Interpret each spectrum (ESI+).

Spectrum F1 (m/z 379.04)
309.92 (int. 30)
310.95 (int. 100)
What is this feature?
Likely inorganic or metal-containing ion. This scan alone may not settle the call. RT 574 s. Energy setting: 35.

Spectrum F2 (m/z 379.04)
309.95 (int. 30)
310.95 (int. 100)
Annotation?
Likely inorganic or metal-containing ion. This scan alone may not settle the call. RT 567 s. Energy setting: 35.

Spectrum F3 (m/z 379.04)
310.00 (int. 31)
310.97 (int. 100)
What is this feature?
Likely inorganic or metal-containing ion. This scan alone may not settle the call. RT 570 s. Energy setting: 35.

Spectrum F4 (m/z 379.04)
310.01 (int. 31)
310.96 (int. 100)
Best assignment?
Likely inorganic or metal-containing ion. This scan alone may not settle the call. RT 559 s. Energy setting: 35.

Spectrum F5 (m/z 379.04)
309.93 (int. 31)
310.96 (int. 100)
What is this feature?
Likely inorganic or metal-containing ion. This scan alone may not settle the call. RT 557 s. Energy setting: 35.

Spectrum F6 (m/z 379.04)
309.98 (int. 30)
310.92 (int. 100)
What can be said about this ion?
Likely inorganic or metal-containing ion. This scan alone may not settle the call. RT 587 s. Energy setting: 35.

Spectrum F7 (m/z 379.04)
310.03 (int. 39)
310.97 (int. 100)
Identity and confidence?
Likely inorganic or metal-containing ion. This scan alone may not settle the call. RT 579 s. Energy setting: 35.

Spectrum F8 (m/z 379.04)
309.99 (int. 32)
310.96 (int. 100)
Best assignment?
Likely inorganic or metal-containing ion. This scan alone may not settle the call. RT 584 s. Energy setting: 35.

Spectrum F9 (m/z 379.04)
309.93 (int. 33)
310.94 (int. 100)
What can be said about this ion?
Likely inorganic or metal-containing ion. RT 560 s. Energy setting: 35.

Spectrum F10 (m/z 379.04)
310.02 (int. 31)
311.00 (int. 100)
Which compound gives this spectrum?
Likely inorganic or metal-containing ion. This scan alone may not settle the call. RT 585 s. Energy setting: 35.

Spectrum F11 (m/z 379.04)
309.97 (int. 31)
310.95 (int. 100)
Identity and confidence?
Likely inorganic or metal-containing ion. This scan alone may not settle the call. RT 572 s. Energy setting: 35.

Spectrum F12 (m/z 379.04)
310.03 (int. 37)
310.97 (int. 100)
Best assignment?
Likely inorganic or metal-containing ion. This scan alone may not settle the call. RT 577 s. Energy setting: 35.

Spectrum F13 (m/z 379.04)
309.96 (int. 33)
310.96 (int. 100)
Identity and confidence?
Likely inorganic or metal-containing ion. This scan alone may not settle the call. RT 569 s. Energy setting: 35.

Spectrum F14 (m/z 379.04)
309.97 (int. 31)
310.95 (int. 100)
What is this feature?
Likely inorganic or metal-containing ion. RT 575 s. Energy setting: 35.

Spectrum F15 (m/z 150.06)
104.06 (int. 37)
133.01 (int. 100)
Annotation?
The ion is C5H12NO2S+. This scan alone may not settle the call. RT 601 s. Energy setting: 35.

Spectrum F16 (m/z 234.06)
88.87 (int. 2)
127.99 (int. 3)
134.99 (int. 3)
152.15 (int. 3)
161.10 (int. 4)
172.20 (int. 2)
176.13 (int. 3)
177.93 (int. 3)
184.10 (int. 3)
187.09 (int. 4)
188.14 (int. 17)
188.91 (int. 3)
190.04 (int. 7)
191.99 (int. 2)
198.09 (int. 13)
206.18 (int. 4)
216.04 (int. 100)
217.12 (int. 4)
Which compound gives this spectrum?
Ion formula probably C8H12NO7+. This ion alone may not settle the call. RT 603 s. Energy setting: 35.

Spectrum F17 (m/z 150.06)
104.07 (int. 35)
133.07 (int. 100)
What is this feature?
The ion is C5H12NO2S+. This scan alone may not settle the call. RT 602 s. Energy setting: 35.

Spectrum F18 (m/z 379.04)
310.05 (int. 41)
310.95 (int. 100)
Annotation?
Likely inorganic or metal-containing ion. This scan alone may not settle the call. RT 565 s. Energy setting: 35.

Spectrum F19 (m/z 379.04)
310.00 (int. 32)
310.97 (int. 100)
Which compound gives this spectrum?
Likely inorganic or metal-containing ion. This scan alone may not settle the call. RT 580 s. Energy setting: 35.

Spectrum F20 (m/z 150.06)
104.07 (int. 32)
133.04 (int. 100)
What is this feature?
The ion is C5H12NO2S+. This scan alone may not settle the call. RT 600 s. Energy setting: 35.

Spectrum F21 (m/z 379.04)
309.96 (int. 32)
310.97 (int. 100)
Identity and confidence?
Likely inorganic or metal-containing ion. This scan alone may not settle the call. RT 562 s. Energy setting: 35.

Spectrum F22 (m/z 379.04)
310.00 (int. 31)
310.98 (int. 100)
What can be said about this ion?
Likely inorganic or metal-containing ion. This scan alone may not settle the call. RT 564 s. Energy setting: 35.

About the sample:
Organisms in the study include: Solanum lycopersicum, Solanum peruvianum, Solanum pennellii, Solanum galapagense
Acquired on: LTQ-FT (Thermo Fisher Scientific)
Sample metadata: cultivar: LA1777; tissue: fruit; organism: Solanum habrochaites
Dataset: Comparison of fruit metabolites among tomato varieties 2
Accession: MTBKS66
